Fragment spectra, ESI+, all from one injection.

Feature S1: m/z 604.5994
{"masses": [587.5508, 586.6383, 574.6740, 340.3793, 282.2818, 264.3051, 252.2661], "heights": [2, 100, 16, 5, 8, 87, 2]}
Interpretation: Ion formula C40H78NO2+; adduct and structure open. This scan alone may not settle the call. Some main peaks are unassigned, so the spectrum may be mixed. Elutes at 62.0 min.

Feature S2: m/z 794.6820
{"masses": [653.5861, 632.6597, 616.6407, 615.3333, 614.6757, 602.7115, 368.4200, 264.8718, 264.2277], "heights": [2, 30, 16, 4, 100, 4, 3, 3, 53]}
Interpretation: Ion formula C48H92NO7+; adduct and structure open. This scan alone may not settle the call. Elutes at 61.7 min.

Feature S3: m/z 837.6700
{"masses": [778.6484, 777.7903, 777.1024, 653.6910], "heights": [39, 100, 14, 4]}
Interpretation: Best ion formula, uncertain: C47H93N2NaO6P+. The selected precursor is its M+2 isotope peak. Elutes at 61.2 min.

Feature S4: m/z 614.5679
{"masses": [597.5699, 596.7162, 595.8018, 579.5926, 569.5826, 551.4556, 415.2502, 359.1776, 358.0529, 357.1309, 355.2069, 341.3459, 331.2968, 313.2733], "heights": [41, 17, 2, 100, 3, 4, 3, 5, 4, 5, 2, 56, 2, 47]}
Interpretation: Best ion formula, uncertain: C37H76NO5+. Elutes at 61.2 min.

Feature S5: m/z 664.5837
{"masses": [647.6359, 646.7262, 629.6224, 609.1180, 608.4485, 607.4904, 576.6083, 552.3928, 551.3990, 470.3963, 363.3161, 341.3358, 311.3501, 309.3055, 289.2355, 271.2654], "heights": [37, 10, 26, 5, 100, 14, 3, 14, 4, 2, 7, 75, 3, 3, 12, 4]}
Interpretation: Best ion formula, uncertain: C41H78NO5+. This scan alone may not settle the call. Some main peaks are unassigned, so the spectrum may be mixed. Elutes at 61.1 min.

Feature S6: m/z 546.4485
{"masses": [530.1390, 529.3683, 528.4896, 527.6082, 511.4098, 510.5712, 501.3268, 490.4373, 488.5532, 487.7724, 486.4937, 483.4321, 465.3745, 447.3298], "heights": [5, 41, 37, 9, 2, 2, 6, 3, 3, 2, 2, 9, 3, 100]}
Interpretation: Ion formula C34H60NO4+; adduct and structure open. This scan alone may not settle the call. Elutes at 61.9 min.

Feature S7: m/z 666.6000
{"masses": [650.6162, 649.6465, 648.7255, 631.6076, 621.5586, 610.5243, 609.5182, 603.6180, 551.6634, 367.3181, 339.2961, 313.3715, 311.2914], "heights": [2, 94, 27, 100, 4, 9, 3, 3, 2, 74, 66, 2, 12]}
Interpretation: Ion formula C41H80NO5+; adduct and structure open. This scan alone may not settle the call. Some main peaks are unassigned, so the spectrum may be mixed. Elutes at 61.8 min.

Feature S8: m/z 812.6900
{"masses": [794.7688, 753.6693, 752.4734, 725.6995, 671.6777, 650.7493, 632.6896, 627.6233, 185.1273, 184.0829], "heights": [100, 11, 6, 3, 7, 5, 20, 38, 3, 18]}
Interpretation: Best ion formula, uncertain: C48H94NO8+. This scan alone may not settle the call. Some main peaks are unassigned, so the spectrum may be mixed. Elutes at 61.9 min.

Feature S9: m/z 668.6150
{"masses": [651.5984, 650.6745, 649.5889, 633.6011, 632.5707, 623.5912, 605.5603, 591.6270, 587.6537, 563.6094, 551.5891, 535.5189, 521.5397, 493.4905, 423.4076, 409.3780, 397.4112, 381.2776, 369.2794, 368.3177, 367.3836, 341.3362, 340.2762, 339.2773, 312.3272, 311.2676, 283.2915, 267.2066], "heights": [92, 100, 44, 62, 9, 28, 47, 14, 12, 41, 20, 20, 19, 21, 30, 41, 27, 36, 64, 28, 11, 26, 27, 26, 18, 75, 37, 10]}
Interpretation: Best ion formula, uncertain: C41H82NO5+. Elutes at 61.7 min.

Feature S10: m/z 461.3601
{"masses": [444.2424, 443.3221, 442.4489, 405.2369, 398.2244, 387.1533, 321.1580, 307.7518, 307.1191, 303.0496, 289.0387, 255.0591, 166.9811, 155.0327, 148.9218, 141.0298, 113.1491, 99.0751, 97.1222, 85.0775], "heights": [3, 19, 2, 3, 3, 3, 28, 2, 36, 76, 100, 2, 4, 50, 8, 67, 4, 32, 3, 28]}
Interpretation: Ion formula C29H49O4+; adduct and structure open. This scan alone may not settle the call. Some main peaks are unassigned, so the spectrum may be mixed. Elutes at 62.0 min.

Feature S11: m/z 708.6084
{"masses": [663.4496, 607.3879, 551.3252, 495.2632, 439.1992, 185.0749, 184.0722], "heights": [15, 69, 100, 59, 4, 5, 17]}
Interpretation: Best ion formula, uncertain: C43H82NO6+. The call may need more than this one scan. Some main peaks are unassigned, so the spectrum may be mixed. Elutes at 61.1 min.

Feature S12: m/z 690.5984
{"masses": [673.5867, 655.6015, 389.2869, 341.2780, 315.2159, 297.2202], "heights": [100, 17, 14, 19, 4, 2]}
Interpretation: Best ion formula, uncertain: C43H80NO5+. Some main peaks are unassigned, so the spectrum may be mixed. Elutes at 61.0 min.

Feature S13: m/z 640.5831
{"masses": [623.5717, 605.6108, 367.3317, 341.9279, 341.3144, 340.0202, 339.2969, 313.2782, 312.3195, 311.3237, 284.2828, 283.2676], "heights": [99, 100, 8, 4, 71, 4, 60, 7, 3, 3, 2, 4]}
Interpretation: Ion formula C39H78NO5+; adduct and structure open. Some main peaks are unassigned, so the spectrum may be mixed. Elutes at 61.5 min.

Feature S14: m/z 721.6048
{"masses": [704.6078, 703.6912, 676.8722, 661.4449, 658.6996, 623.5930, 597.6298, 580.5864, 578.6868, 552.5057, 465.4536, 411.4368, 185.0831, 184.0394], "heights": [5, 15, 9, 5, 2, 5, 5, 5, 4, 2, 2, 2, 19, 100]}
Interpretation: Best ion formula, uncertain: C43H81N2O6+. This ion alone may not settle the call. Confidence 0.73. Elutes at 61.2 min.
Assigned peaks: m/z 623.5930 C40H79O4+ (loss of C3H2N2O2) | m/z 185.0831 C12H11NO+• | m/z 184.0394 C11H6NO2+

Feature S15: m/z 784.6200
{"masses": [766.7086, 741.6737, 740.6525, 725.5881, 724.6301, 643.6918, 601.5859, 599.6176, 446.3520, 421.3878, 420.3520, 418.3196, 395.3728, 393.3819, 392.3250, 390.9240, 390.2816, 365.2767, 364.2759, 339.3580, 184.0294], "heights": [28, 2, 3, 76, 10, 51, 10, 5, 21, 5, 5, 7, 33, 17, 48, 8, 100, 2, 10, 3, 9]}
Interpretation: Ion formula C45H87NO7P+; adduct and structure open. This scan alone may not settle the call. Elutes at 62.4 min.

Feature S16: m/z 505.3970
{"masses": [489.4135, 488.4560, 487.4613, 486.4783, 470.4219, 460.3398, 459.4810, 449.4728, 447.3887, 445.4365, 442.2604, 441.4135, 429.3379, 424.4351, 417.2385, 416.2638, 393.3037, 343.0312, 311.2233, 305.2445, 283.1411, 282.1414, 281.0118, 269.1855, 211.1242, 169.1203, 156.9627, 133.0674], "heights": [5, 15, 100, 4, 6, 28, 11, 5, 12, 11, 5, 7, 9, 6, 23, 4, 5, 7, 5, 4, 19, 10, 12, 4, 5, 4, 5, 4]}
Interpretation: Best ion formula, uncertain: C30H53N2O4+. This scan alone may not settle the call. Some main peaks are unassigned, so the spectrum may be mixed. Elutes at 61.9 min.

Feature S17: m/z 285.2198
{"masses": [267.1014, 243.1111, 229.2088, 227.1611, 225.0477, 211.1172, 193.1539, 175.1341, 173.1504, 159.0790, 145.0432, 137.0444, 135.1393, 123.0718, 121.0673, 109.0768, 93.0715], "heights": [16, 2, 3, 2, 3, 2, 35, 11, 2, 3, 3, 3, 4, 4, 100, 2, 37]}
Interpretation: Best ion formula, uncertain: C20H29O+. Some main peaks are unassigned, so the spectrum may be mixed. Elutes at 61.8 min.

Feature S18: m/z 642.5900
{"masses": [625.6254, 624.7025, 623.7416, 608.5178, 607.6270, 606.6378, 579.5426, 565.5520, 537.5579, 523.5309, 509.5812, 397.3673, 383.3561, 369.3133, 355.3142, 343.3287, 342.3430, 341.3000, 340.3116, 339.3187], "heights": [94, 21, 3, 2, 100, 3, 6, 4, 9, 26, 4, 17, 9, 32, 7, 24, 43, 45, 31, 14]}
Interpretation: Best ion formula, uncertain: C39H78NO5+. The selected precursor is its M+2 isotope peak. Elutes at 61.7 min.

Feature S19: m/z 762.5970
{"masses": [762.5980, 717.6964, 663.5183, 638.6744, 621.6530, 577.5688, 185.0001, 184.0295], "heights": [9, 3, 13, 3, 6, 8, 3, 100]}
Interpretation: Likely the lipid PC 34:0 (C42H84NO8P, [M+H]+). Confidence 0.72. Elutes at 62.4 min.

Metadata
Sample origin: Mus musculus
Instrument: LTQ Orbitrap Velos
Treatment: mock infection (PBS)
Method: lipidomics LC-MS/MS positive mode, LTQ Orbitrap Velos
Material: lung
Time: 4 days
Dataset: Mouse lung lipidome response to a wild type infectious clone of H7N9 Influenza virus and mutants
Tags: omics, lipidomics, H7N9
